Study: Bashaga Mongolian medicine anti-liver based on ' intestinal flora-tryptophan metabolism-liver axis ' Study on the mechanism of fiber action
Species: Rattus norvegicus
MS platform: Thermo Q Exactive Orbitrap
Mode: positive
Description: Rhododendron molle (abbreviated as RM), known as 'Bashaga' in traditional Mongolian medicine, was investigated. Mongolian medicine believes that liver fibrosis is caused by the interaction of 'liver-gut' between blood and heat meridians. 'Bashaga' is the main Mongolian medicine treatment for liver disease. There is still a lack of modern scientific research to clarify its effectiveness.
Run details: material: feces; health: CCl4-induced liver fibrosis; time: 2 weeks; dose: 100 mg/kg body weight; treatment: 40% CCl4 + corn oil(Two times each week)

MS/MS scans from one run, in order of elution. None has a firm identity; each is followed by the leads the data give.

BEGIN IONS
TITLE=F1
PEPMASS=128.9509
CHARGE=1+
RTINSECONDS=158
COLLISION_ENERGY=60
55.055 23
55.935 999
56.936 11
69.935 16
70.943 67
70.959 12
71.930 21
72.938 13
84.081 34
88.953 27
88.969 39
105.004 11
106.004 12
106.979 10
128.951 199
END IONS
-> Reads as inorganic or metal-containing ion. Estimated probability 0.80.

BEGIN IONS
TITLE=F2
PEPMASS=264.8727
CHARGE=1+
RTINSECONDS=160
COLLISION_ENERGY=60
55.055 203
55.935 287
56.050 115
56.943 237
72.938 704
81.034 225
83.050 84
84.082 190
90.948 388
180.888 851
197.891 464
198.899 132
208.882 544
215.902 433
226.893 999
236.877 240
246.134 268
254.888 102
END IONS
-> Reads as inorganic or metal-containing ion. Estimated probability 0.80.

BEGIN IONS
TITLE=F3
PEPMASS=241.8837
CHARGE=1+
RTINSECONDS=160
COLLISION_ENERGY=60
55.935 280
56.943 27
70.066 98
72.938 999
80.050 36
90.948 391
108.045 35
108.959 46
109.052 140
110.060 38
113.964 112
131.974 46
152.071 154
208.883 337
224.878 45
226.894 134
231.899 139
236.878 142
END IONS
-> Reads as inorganic or metal-containing ion. Estimated probability 0.80.

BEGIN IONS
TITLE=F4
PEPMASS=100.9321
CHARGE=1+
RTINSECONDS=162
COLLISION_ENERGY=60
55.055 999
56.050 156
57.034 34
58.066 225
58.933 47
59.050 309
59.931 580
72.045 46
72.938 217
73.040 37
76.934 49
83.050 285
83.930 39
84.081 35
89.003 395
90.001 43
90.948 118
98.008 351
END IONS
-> Precursor loses CO to 72.938.

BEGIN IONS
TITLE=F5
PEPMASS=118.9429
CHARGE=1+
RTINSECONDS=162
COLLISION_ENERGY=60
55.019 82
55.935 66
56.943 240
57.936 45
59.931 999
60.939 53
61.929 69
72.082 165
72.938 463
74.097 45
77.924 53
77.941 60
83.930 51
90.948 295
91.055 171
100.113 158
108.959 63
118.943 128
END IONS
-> Reads as inorganic or metal-containing ion. Estimated probability 0.80.

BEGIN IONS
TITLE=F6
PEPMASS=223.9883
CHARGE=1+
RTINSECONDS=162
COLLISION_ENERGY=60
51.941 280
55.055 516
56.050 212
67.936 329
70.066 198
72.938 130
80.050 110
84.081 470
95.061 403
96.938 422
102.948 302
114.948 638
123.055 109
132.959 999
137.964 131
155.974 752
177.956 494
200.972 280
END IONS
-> Reads as inorganic or metal-containing ion. Estimated probability 0.80.

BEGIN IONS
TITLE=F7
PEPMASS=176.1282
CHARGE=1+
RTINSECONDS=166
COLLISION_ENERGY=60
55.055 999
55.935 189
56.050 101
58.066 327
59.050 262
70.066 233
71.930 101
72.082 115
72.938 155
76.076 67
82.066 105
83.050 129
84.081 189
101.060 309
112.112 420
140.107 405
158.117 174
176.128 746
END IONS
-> Fragments: 140.107 C8H14NO+, 112.112 C7H14N+, 55.055 C4H7+. [M+H]+ of C8H17NO3, probably 5-(2-hydroxypropylamino)pentanoic acid, CC(O)CNCCCCC(=O)O. Estimated probability 0.77.
Possible structures for C8H17NO3 [M+H]+ (probability): 5-(2-hydroxypropylamino)pentanoic acid, CC(O)CNCCCCC(=O)O 77% | none of these 23%

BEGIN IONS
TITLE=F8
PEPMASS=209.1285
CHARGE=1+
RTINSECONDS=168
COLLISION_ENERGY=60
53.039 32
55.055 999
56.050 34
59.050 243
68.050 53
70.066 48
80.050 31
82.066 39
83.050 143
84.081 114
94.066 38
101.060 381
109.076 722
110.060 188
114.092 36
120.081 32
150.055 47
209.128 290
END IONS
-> Assigned ions: 110.060 C6H8NO+, 109.076 C6H9N2+, 101.060 C5H9O2+, 83.050 C5H7O+, 59.050 C3H7O+, 55.055 C4H7+. Tentative composition C11H17N2O2+. Estimated probability 0.82.

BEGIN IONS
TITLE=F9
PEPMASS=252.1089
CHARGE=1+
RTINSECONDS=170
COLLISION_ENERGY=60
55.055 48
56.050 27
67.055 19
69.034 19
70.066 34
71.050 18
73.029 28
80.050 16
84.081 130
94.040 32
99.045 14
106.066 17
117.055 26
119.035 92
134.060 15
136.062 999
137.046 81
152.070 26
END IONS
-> [M+H]+ of C10H13N5O3; best candidate, uncertain: Deoxyadenosine, Nc1ncnc2c1ncn2C1CC(O)C(CO)O1. Estimated probability 0.52.
Possible structures for C10H13N5O3 [M+H]+ (probability): Deoxyadenosine, Nc1ncnc2c1ncn2C1CC(O)C(CO)O1 52% | 5'-deoxyadenosine, CC1OC(n2cnc3c(N)ncnc32)C(O)C1O 5% | none of these 43%

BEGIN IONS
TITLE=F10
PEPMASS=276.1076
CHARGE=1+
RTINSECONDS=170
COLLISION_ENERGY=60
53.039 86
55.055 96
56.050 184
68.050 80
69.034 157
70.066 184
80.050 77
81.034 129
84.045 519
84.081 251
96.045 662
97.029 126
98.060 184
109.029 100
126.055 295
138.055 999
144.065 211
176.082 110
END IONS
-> Fragments: 138.055 C7H8NO2+, 96.045 C5H6NO+. Ion formula C11H18NO7+; adduct and structure open. Class: Organooxygen compounds. Estimated probability 1.00.
Possible structures (probability): N-Acetylmuramic Acid, CC(=O)NC1C(O)OC(CO)C(O)C1OC(C)C(=O)O as [M+H-H2O]+ 34% | CC(O)=NC1C2OCC(O2)C(O)C1OC(C)C(=O)O as [M+H]+ 30% | none of these 36%

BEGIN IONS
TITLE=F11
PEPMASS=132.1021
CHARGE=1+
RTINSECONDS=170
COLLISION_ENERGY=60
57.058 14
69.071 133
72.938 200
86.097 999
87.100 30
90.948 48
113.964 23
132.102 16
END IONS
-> Assigned ions: 86.097 C5H12N+, 69.071 C5H9+. [M+H]+ of C6H13NO2; a weak lead is Isoleucine, CCC(C)C(N)C(=O)O or something close to it. Estimated probability 0.61.
Possible structures for C6H13NO2 [M+H]+ (probability): Isoleucine, CCC(C)C(N)C(=O)O 61% | Leucine, CC(C)CC(N)C(=O)O 6% | none of these 33%

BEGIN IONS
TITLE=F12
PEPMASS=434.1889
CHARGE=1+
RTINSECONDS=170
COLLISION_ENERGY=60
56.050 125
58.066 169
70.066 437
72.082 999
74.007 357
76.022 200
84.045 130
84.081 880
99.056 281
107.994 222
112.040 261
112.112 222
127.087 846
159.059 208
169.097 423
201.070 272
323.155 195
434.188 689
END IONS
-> Ranked ion formulas (unconfirmed): C25H28N3O2S+ (76% of fragment height). Fragments with one fitting formula: 127.087 C6H11N2O+, 99.056 C4H7N2O+, 84.081 C5H10N+, 72.082 C4H10N+, 70.066 C4H8N+.

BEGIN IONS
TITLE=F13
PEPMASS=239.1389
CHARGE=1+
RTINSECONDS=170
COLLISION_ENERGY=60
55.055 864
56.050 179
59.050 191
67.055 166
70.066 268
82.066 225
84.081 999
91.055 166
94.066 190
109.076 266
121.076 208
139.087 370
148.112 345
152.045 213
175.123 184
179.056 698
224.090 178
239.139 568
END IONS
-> Tentative composition C12H19N2O3+. The call may need more than this one scan. Estimated probability 0.79.

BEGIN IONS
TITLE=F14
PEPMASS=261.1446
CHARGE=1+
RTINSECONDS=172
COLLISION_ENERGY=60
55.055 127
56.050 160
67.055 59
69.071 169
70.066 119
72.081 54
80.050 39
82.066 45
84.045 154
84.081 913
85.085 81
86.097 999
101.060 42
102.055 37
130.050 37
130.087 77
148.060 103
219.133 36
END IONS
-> [M+H]+ of C11H20N2O5; probably Leu-Glu, CC(C)CC(N)C(=O)NC(CCC(=O)O)C(=O)O or a near isomer. Estimated probability 0.73.
Possible structures for C11H20N2O5 [M+H]+ (probability): Leu-Glu, CC(C)CC(N)C(=O)NC(CCC(=O)O)C(=O)O 18% | Isoleucylglutamate, CCC(C)C(N)C(=O)NC(CCC(=O)O)C(=O)O 4% | none of these 78%

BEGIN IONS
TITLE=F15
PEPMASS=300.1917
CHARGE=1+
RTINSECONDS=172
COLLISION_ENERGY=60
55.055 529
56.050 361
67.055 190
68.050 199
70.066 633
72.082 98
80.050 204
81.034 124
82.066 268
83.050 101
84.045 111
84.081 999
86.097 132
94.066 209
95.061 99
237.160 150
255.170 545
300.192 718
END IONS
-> Tentative composition C14H26N3O4+. The call may need more than this one scan. Estimated probability 0.62.

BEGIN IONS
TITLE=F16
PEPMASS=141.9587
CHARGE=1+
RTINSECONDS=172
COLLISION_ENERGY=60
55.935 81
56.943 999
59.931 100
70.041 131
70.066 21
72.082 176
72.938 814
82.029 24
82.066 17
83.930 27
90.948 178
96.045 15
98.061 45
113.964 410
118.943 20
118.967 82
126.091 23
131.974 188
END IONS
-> Reads as inorganic or metal-containing ion. Estimated probability 0.80.

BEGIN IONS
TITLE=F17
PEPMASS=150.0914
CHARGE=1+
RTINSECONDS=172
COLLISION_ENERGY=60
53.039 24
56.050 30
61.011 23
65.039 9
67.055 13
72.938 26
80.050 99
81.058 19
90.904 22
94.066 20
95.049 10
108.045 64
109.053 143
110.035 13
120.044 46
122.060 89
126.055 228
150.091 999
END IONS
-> Fragments: 122.060 C7H8NO+, 120.044 C7H6NO+, 108.045 C6H6NO+, 80.050 C5H6N+. Ion formula C9H12NO+; adduct and structure open. Estimated probability 0.97.

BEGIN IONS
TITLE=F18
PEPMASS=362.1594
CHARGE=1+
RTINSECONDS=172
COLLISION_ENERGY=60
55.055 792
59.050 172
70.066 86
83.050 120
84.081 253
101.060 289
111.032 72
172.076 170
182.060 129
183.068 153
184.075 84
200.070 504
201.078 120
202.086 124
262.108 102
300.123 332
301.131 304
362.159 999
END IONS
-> Fragments with one fitting formula: 101.060 C5H9O2+, 84.081 C5H10N+, 83.050 C5H7O+, 70.066 C4H8N+.

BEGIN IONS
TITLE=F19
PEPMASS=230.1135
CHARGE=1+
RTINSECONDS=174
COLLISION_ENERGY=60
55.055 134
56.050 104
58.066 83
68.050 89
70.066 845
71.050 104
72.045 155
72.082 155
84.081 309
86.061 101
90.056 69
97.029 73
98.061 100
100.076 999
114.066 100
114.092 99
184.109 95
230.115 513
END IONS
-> Assigned ions: 100.076 C5H10NO+, 84.081 C5H10N+, 72.082 C4H10N+, 72.045 C3H6NO+, 70.066 C4H8N+, 55.055 C4H7+. Likely formula C9H15N3O4 ([M+H]+, ion C9H16N3O4+). Estimated probability 0.71. The spectrum may be mixed.

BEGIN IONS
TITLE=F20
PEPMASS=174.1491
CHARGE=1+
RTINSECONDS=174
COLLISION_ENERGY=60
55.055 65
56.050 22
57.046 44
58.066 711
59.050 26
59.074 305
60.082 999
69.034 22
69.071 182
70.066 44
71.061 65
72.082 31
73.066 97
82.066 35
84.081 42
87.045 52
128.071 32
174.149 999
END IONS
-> Fragments: 60.082 C3H10N+, 58.066 C3H8N+. Likely formula C9H19NO2 ([M+H]+, ion C9H20NO2+). Estimated probability 0.72.
Possible structures for C9H19NO2 [M+H]+ (probability): 3-methyl-2-(trimethylammonio)pentanoate, CCC(C)C(C(=O)[O-])[N+](C)(C)C 18% | [(1S)-1-carboxy-3-methylbutyl]-trimethylazanium, CC(C)CC(C(=O)[O-])[N+](C)(C)C 11% | none of these 71%

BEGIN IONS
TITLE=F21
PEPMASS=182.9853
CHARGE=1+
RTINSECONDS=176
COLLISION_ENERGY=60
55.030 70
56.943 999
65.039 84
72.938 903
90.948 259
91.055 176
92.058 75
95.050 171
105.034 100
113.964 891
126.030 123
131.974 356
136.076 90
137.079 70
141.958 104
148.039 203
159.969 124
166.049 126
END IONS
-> Reads as inorganic or metal-containing ion. Estimated probability 0.80.

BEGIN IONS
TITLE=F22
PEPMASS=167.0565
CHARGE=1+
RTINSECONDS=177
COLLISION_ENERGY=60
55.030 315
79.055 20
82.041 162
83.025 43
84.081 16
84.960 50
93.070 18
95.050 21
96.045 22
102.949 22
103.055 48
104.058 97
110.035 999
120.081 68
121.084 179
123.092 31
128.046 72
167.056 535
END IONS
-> Fragments: 128.046 C4H6N3O2+, 110.035 C4H4N3O+, 83.025 C3H3N2O+, 82.041 C3H4N3+, 55.030 C2H3N2+. [M+H]+ of C6H6N4O2, probably 1-Methylxanthine, Cn1c(=O)[nH]c2nc[nH]c2c1=O. Class: Imidazopyrimidines. Estimated probability 0.71.
Possible structures for C6H6N4O2 [M+H]+ (probability): 1-Methylxanthine, Cn1c(=O)[nH]c2nc[nH]c2c1=O 71% | 3-imino-5-methylpyrrolo[3,4-c]pyrazole-4,6-diol, Cn1c(O)c2c(c1O)C(=N)N=N2 6% | none of these 23%

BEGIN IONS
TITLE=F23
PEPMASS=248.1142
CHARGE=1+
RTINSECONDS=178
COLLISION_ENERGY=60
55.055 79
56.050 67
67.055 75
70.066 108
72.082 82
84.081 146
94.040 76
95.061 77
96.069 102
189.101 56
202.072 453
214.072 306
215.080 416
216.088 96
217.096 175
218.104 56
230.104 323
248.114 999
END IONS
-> Assigned ions: 84.081 C5H10N+, 70.066 C4H8N+. Tentative composition C11H14N5O2+.

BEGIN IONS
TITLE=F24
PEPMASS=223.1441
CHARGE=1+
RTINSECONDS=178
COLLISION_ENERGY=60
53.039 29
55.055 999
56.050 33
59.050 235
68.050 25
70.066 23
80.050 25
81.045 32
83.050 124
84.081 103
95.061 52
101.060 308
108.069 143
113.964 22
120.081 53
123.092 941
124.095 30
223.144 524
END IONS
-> Assigned ions: 123.092 C7H11N2+, 101.060 C5H9O2+, 84.081 C5H10N+, 83.050 C5H7O+, 59.050 C3H7O+, 55.055 C4H7+. Tentative composition C12H19N2O2+. Estimated probability 0.75.

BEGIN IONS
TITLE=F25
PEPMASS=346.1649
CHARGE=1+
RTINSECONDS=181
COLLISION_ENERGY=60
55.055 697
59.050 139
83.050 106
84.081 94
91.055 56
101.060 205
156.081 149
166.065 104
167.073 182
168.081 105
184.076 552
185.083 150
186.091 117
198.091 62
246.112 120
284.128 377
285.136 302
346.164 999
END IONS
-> Fragments with one fitting formula: 101.060 C5H9O2+, 91.055 C7H7+, 84.081 C5H10N+, 83.050 C5H7O+.
